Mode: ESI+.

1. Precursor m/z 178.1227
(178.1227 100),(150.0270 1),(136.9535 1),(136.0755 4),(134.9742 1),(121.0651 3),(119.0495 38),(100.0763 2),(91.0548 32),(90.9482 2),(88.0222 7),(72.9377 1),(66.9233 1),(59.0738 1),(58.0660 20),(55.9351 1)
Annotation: No annotation. Observed at 74 s.

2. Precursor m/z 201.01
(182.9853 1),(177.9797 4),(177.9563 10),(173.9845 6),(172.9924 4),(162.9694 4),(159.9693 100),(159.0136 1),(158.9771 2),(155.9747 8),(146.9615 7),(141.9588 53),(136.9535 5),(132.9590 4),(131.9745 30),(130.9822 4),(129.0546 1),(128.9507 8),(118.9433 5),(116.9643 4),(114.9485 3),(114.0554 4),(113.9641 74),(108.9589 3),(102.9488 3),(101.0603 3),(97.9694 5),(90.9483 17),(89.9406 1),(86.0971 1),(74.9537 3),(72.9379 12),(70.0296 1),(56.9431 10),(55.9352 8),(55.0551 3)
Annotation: Reads as inorganic or metal-containing ion. Estimated probability 0.80. Observed at 72 s.

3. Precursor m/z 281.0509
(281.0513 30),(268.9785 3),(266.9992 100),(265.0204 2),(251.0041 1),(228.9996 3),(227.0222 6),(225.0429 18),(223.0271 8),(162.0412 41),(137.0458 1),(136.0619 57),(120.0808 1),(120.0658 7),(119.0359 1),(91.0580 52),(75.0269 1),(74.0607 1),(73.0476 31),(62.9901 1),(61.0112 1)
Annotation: Reads as siloxane background ion. A better scan would help confirm this. Estimated probability 0.93. Observed at 75 s.

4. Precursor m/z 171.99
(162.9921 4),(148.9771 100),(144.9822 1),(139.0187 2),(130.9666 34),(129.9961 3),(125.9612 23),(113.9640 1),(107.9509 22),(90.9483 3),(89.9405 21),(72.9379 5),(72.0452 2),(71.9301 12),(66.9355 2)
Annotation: Reads as inorganic or metal-containing ion. Estimated probability 0.80. Observed at 74 s.

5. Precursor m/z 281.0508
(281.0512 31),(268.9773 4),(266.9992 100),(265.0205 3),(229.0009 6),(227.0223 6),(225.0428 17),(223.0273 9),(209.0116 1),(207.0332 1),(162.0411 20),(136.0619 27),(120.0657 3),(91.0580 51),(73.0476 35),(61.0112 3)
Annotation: Reads as siloxane background ion. Estimated probability 0.95. Observed at 72 s.

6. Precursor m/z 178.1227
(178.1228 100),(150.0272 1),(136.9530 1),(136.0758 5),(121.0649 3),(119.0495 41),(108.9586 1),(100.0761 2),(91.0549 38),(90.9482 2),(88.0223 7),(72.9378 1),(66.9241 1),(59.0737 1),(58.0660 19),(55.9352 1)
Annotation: Unassigned. Observed at 72 s.

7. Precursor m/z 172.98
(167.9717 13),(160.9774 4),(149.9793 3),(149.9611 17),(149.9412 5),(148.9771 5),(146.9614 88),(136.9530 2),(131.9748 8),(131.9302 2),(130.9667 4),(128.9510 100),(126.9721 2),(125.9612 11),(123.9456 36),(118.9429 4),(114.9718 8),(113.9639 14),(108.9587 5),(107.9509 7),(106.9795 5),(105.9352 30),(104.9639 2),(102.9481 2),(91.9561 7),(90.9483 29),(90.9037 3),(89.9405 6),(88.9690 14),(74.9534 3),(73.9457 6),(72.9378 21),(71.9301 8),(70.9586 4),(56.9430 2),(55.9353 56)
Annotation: Reads as inorganic or metal-containing ion. Estimated probability 0.80. Observed at 74 s.

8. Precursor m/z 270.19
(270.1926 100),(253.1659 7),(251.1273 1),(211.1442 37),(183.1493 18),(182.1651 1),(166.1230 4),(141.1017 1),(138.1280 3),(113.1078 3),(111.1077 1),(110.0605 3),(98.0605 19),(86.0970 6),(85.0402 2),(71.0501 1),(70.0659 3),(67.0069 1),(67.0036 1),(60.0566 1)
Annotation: No confident match or formula. Observed at 75 s.

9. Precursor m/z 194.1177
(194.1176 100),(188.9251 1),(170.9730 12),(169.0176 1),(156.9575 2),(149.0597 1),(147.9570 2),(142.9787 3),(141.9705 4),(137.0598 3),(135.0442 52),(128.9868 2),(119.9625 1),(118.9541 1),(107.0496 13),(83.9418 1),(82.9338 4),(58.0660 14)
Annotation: Unassigned. Observed at 73 s.

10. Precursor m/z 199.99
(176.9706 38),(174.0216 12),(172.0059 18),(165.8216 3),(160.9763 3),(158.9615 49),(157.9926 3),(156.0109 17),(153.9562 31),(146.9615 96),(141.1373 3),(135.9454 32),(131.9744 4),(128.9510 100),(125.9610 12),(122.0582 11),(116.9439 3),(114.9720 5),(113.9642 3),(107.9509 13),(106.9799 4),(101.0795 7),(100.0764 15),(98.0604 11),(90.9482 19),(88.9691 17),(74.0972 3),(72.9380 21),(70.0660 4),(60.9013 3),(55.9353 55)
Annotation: Reads as inorganic or metal-containing ion. Estimated probability 0.80. Observed at 74 s.

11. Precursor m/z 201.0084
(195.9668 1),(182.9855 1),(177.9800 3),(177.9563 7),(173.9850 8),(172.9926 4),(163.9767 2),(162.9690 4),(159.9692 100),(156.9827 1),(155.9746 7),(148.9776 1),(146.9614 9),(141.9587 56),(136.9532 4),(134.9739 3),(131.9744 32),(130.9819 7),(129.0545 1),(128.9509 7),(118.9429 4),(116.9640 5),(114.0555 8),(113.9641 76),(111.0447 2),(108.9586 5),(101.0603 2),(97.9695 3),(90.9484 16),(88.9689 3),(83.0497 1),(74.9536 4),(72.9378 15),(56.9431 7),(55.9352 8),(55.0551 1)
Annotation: Reads as inorganic or metal-containing ion. Estimated probability 0.80. Observed at 74 s.

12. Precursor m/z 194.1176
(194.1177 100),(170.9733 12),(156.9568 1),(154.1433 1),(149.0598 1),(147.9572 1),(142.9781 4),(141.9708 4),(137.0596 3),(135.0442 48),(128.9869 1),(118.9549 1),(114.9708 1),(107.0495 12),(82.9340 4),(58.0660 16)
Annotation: Unknown. Observed at 75 s.

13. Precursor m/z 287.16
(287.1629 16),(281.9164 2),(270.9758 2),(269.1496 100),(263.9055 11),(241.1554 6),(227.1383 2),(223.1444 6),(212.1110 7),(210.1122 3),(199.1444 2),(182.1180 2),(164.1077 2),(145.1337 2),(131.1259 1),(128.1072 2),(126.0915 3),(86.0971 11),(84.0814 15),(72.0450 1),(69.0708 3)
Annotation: Unassigned. Observed at 73 s.

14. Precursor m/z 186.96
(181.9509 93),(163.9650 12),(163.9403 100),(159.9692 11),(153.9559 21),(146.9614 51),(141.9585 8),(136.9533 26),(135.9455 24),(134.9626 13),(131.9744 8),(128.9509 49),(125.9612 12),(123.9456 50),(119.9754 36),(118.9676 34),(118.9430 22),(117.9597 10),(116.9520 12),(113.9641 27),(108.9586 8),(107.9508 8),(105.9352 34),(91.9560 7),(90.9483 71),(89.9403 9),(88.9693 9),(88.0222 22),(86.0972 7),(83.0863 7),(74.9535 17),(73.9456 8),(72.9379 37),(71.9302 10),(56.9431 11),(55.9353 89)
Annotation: Reads as inorganic or metal-containing ion. Estimated probability 0.80. Observed at 72 s.

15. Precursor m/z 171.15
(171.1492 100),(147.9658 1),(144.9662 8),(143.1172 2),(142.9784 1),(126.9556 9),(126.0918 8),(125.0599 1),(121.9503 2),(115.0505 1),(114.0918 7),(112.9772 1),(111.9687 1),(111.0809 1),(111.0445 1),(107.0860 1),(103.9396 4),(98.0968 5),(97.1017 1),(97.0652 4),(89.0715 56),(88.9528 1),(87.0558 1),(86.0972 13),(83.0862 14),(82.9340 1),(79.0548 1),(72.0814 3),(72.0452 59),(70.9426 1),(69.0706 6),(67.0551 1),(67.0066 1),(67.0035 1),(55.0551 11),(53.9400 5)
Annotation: No annotation. Observed at 73 s.

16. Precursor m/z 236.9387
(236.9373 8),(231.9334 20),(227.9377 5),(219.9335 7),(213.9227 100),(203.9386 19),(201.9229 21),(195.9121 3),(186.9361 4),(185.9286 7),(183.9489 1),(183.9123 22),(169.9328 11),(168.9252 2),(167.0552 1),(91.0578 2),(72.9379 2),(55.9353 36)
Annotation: Reads as inorganic or metal-containing ion. Estimated probability 0.80. Observed at 74 s.

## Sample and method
Organism or sample type: Alternaria tenuissima
Acquired on: Q Exactive Plus
Preparation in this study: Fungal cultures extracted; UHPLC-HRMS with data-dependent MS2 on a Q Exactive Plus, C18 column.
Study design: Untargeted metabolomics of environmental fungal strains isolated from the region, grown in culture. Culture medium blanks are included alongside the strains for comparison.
Method: UHPLC-HRMS ddMS2 C18 Q Exactive Plus
Study: environmental fungi dataset 01
